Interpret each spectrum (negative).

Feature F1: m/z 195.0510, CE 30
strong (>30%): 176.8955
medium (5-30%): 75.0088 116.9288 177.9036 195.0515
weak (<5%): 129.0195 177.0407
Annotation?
Tentative composition C6H11O7-. The spectrum may be mixed. RT = 4.4 min

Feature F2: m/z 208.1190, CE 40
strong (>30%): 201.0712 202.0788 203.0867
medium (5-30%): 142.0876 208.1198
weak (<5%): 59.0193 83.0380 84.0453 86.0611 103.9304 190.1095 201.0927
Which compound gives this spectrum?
Tentative composition C8H18NO5-. Some main peaks are unassigned, so the spectrum may be mixed. RT = 4.5 min

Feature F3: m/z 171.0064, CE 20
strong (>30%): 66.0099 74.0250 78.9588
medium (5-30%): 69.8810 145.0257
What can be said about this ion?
Tentative composition C3H8O6P-. Some main peaks are unassigned, so the spectrum may be mixed. The spectrum may be mixed. RT = 4.5 min

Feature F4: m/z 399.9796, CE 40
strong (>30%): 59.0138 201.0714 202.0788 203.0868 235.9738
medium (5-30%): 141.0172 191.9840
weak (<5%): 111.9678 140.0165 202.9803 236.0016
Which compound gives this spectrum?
Probably not a sample metabolite as such: salt cluster ion, C8H14NO10PNa2K-. RT = 4.4 min

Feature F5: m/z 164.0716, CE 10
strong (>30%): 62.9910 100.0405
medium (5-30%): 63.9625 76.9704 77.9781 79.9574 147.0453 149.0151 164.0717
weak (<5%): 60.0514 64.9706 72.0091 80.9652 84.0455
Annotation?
Composition C9H10NO2-; not identified further. The spectrum may be mixed. RT = 4.5 min

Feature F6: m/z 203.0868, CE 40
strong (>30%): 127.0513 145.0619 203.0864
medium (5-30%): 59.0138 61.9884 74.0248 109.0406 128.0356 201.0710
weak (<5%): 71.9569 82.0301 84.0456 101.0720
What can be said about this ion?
Unknown. The spectrum may be mixed. RT = 4.5 min

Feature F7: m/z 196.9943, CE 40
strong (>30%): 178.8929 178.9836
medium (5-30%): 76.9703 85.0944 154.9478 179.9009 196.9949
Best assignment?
Reads as inorganic or metal-containing ion. RT = 4.5 min

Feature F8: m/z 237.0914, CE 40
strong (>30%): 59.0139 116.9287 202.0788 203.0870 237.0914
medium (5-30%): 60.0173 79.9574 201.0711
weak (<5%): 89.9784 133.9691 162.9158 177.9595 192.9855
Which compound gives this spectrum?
Unassigned. The spectrum may be mixed. RT = 4.5 min

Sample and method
Mass spectrometer: Thermo Orbitrap Exploris 120
This injection: run type: pooled QC; chromatography: HILIC; Atlantis Premier BEH Z-HILIC Column (2.1 × 100 mm, 1.7 μm); material: Colon
Study: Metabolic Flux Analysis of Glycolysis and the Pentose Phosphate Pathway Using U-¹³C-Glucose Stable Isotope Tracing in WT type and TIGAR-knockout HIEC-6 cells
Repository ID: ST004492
